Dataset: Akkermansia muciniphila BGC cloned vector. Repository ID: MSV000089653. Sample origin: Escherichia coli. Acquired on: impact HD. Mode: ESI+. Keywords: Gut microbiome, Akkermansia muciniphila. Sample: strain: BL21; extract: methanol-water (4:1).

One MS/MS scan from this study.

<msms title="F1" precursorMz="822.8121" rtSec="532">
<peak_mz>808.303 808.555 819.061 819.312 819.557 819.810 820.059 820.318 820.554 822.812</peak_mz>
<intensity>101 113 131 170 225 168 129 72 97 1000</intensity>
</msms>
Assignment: No formula scored well. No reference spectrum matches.
